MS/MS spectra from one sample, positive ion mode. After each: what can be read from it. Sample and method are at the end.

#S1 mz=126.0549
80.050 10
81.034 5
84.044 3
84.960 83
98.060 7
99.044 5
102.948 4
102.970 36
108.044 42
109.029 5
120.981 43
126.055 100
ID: Ion C6H8NO2+, likely [M+H]+ of C6H7NO2; structure open. Some main peaks are unassigned, so the spectrum may be mixed. Retention time: 15.9 min.

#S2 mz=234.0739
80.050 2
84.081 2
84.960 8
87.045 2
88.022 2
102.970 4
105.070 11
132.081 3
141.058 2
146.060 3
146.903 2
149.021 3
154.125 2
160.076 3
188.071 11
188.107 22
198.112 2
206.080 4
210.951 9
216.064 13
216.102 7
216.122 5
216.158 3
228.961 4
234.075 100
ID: Ion formula probably C10H13NNaO4+. Retention time: 15.9 min.

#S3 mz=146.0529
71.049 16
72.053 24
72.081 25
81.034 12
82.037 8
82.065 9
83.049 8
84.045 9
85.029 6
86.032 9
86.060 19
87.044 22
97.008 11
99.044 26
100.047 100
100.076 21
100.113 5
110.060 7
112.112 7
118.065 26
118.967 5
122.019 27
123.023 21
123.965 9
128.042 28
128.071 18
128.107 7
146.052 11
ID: Ion formula C6H9O4+; adduct and structure open. What was isolated is the M+1 isotope of that ion. Retention time: 15.8 min.

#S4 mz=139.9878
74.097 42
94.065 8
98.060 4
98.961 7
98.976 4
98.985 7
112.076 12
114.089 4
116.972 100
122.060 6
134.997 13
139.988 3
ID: Reads as inorganic or metal-containing ion. Retention time: 15.6 min.

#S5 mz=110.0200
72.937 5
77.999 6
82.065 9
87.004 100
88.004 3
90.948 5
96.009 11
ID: Likely magnesium adduct ion: MgC2H4N3O+. Retention time: 15.6 min.

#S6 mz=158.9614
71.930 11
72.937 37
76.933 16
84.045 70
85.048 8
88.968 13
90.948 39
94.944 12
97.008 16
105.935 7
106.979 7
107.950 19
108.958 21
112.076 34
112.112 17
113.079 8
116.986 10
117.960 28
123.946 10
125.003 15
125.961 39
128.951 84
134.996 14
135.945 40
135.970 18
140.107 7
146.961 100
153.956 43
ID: Reads as inorganic or metal-containing ion. Retention time: 16.0 min.

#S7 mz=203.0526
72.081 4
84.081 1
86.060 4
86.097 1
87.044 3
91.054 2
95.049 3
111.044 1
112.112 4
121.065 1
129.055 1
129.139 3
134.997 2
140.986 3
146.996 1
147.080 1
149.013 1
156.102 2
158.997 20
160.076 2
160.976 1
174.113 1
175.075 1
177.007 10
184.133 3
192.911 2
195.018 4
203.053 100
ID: Ion formula probably C6H12NaO6+. The call may need more than this one scan. Retention time: 15.9 min.

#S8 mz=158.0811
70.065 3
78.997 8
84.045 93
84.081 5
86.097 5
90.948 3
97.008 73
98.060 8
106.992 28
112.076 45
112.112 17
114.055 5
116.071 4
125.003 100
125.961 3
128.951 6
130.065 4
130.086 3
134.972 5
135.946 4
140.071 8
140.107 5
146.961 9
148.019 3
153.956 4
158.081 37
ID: Ion formula C7H12NO3+; adduct and structure open. Some main peaks are unassigned, so the spectrum may be mixed. Retention time: 15.9 min.

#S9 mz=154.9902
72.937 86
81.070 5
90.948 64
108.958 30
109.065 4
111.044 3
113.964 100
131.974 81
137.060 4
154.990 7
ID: Reads as inorganic or metal-containing ion. Retention time: 15.8 min.

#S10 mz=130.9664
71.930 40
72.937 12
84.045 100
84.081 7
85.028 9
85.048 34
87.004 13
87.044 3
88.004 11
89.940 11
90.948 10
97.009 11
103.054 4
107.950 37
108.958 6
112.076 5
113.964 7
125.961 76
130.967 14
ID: Likely iron adduct ion: FeC2H5NO2+. Retention time: 15.8 min.

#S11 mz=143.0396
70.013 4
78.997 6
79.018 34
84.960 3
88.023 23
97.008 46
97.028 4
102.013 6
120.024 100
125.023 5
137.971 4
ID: Unknown. Retention time: 15.7 min.

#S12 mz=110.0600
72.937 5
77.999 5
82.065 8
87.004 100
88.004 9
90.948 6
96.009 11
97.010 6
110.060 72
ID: Ion formula C6H8NO+; adduct and structure open. A better scan would help confirm this. Some main peaks are unassigned, so the spectrum may be mixed. Retention time: 15.6 min.

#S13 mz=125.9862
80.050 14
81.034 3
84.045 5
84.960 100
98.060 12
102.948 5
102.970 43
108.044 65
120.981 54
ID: Likely calcium adduct ion: CaC3H4NO2+. Retention time: 16.0 min.

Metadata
Organism: Solanum lycopersicum
Mass spectrometer: Q Exactive
Study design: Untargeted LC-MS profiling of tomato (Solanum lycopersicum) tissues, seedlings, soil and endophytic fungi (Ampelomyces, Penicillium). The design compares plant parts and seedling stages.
This injection: material: Seed; method: Scherzo column, positive ESI, Q Exactive; extract: methanol-water (1:1)
Title: Tomato Endophyte Positive Mode
MassIVE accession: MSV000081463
